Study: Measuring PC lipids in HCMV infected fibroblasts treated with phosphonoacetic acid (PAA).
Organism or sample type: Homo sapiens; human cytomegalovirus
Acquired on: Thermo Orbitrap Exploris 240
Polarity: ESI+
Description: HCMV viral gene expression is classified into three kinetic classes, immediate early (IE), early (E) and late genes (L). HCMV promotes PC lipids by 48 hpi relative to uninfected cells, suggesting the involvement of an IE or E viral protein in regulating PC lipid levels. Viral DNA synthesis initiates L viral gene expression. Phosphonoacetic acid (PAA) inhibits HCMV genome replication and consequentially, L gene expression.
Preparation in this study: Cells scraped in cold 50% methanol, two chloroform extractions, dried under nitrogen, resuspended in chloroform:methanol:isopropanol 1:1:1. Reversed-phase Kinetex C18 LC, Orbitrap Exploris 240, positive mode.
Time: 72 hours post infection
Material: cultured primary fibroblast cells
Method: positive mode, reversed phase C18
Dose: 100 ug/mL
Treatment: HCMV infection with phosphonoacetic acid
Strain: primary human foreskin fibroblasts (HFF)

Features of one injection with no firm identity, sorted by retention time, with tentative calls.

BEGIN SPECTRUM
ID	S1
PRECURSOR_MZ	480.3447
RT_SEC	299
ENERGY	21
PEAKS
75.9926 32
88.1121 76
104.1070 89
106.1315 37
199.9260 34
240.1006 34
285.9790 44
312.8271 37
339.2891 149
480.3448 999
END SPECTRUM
Best ion formula, uncertain: C24H51NO6P+. Likely class: Glycerophospholipids. (p = 0.66) The spectrum may be mixed.
Peak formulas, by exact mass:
  480.3448 C24H51NO6P+ precursor
  339.2891 C21H39O3+
  104.1070 C5H14NO+
  88.1121 C5H14N+

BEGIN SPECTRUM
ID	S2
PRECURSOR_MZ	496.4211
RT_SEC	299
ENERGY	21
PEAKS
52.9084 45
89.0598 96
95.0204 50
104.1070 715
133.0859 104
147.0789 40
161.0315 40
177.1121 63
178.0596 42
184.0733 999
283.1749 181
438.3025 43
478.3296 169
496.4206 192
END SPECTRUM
No confident formula. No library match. The spectrum may be mixed.

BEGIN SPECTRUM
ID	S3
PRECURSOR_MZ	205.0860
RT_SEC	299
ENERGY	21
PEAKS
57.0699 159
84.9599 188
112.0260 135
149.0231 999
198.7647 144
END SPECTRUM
Composition C12H13O3+; not identified further. (p = 0.93).
Peak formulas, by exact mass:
  149.0231 C8H5O3+ (loss of C4H8)
  57.0699 C4H9+
Structure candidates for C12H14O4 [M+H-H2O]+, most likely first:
  Diethyl phthalate, CCOC(=O)c1ccccc1C(=O)OCC 30%
  Monobutyl phthalate, CCCCOC(=O)c1ccccc1C(=O)O 4%
  something else 66%

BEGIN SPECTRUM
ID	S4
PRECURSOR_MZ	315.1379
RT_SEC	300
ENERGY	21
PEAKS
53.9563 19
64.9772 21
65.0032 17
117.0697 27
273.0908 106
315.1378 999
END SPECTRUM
Best ion formula, uncertain: C22H19O2+. This scan alone may not settle the call. (p = 0.89).
Peak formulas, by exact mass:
  315.1378 C22H19O2+ precursor
  273.0908 C19H13O2+ (loss of C3H6)
  117.0697 C9H9+
  65.0032 C4HO+

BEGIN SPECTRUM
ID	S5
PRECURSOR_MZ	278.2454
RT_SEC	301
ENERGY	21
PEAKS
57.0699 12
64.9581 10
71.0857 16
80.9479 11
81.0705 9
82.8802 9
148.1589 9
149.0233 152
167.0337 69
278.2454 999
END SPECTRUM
Best ion formula, uncertain: C16H33NNaO+. Another ion of the same compound would help confirm this.

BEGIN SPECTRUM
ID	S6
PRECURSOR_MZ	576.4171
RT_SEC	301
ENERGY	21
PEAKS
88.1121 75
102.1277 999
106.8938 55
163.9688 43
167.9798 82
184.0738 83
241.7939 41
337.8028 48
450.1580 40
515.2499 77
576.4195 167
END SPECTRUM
Formula candidates: C34H59NO4P+ 0.32. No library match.

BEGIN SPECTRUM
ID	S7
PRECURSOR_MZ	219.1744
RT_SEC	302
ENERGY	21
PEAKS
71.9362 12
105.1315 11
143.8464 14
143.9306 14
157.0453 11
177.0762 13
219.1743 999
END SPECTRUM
Best ion formula, uncertain: C15H23O+. This scan alone may not settle the call.

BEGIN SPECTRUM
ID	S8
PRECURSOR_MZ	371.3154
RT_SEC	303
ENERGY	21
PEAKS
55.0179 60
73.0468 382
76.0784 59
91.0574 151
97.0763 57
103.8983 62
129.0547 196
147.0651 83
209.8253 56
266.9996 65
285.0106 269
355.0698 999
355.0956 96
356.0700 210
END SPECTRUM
Likely siloxane background ion. (p = 0.95) The spectrum may be mixed.

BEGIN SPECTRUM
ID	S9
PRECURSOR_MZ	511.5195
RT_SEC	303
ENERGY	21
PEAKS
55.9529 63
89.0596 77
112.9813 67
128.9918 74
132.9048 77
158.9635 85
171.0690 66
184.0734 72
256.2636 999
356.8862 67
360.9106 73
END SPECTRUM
Composition C32H67N2O2+; not identified further. This scan alone may not settle the call. (p = 0.97).
Peak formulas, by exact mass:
  256.2636 C16H34NO+

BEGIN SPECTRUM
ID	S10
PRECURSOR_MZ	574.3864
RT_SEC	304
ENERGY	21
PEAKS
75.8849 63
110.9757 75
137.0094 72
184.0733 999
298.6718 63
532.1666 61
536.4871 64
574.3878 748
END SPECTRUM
Best ion formula, uncertain: C30H57NO7P+. (p = 0.63).
Peak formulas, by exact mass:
  574.3878 C30H57NO7P+ precursor
  184.0733 C5H15NO4P+

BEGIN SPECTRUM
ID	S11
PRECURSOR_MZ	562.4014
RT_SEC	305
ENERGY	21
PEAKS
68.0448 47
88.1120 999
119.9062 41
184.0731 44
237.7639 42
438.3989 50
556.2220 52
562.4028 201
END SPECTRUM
Formula candidates: C33H57NO4P+ 0.18. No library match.

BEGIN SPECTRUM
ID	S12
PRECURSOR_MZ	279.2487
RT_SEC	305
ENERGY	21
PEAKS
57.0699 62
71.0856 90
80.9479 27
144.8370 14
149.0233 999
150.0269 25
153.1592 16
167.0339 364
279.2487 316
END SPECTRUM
No confident formula. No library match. The spectrum may be mixed.

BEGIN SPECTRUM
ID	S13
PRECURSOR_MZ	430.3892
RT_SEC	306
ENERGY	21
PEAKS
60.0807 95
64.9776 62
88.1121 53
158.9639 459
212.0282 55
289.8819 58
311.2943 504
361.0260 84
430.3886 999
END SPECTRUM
No confident formula. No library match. The spectrum may be mixed.

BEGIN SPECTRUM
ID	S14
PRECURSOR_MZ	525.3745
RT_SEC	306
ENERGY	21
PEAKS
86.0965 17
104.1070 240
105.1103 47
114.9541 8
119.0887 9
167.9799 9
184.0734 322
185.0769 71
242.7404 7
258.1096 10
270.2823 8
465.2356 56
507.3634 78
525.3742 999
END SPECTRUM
Composition C26H55NO7P+; not identified further. Likely class: Glycerophospholipids. The selected precursor is its M+1 isotope peak. (p = 0.98)

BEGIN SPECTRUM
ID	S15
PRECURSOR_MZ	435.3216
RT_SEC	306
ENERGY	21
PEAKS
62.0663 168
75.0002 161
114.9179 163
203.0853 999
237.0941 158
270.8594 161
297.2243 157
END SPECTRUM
Formula candidates: C25H43N2O4+ 0.15. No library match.

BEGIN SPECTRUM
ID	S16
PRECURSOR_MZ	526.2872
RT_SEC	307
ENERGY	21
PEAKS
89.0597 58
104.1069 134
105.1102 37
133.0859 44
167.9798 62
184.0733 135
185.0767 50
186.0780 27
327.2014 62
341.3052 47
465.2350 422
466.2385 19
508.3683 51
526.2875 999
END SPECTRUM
No confident formula. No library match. The spectrum may be mixed.

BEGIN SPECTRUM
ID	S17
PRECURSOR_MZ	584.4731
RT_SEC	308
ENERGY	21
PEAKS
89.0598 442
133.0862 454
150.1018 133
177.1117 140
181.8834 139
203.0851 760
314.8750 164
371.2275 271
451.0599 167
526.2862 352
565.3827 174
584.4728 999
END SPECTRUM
Best ion formula, uncertain: C30H66NO9+.

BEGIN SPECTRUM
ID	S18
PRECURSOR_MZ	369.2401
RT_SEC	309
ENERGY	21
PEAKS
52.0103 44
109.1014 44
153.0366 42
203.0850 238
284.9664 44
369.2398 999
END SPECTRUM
Composition C19H38KO4+; not identified further. Another ion of the same compound would help confirm this.

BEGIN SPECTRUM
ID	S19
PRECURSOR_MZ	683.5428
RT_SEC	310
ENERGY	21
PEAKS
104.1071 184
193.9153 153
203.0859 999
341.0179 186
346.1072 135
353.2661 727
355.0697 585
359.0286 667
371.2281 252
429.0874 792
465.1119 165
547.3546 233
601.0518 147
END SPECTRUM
Likely siloxane background ion. (p = 0.95)

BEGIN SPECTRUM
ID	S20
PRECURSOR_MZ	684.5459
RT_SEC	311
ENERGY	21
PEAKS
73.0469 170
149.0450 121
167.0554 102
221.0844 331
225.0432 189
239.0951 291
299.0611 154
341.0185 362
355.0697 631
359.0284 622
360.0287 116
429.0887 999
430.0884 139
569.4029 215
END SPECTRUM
Likely siloxane background ion. (p = 0.95) The spectrum may be mixed.

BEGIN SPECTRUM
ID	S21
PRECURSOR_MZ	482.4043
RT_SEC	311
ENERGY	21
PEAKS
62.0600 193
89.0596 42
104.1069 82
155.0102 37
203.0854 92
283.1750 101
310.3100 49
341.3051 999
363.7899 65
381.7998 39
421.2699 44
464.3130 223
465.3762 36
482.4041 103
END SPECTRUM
Best ion formula, uncertain: C25H56NO7+. This scan alone may not settle the call. The spectrum may be mixed.

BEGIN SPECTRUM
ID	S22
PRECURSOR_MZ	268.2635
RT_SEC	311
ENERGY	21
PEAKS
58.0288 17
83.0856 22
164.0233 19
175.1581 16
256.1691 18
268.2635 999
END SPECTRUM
Best ion formula, uncertain: C17H34NO+.

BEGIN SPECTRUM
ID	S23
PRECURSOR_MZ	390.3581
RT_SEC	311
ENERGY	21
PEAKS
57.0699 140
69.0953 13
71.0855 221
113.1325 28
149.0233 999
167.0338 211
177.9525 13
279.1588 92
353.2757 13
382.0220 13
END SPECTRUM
Composition C22H48NO4+; not identified further.

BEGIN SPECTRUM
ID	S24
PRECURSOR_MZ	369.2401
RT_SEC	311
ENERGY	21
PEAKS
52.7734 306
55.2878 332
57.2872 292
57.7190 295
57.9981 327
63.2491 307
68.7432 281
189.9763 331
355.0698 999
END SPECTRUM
Composition C19H38KO4+; not identified further. Another ion of the same compound would help confirm this. Some main peaks are unassigned, so the spectrum may be mixed.

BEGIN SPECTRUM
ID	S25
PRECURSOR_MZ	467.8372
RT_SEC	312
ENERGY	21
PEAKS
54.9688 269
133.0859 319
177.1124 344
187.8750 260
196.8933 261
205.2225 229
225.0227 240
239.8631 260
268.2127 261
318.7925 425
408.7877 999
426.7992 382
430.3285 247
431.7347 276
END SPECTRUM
Likely inorganic or metal-containing ion. This scan alone may not settle the call. (p = 0.78)

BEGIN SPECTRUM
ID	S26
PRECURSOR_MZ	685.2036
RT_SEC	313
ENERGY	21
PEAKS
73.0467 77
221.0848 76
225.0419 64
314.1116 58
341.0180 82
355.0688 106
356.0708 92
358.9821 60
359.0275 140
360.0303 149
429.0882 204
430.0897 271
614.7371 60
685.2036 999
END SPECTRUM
Likely siloxane background ion. (p = 0.95) The spectrum may be mixed.

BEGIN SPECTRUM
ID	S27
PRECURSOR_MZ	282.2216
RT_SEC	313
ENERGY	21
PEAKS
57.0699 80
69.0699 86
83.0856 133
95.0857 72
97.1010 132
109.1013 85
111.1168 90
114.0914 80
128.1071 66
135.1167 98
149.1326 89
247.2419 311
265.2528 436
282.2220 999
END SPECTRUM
Best ion formula, uncertain: C20H28N+. This spectrum alone may not be enough to confirm it. (p = 0.84) The spectrum may be mixed.
Peak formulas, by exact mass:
  282.2220 C20H28N+ precursor
  149.1326 C11H17+
  135.1167 C10H15+
  111.1168 C8H15+
  109.1013 C8H13+
  97.1010 C7H13+
  95.0857 C7H11+
  83.0856 C6H11+
  69.0699 C5H9+
  57.0699 C4H9+

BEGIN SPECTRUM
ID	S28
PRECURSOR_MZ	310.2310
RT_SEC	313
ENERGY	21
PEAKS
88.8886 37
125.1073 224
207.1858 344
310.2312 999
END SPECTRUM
Best ion formula, uncertain: C17H32N3S+. This scan alone may not settle the call. (p = 0.72).
Peak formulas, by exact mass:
  310.2312 C17H32N3S+ precursor
  207.1858 C13H23N2+
  125.1073 C7H13N2+

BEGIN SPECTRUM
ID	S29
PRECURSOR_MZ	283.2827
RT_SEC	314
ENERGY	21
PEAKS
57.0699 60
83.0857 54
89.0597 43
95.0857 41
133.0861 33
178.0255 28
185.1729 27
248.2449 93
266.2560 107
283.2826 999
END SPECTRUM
Best ion formula, uncertain: C18H36NO+. The selected precursor is its M+1 isotope peak. The spectrum may be mixed.
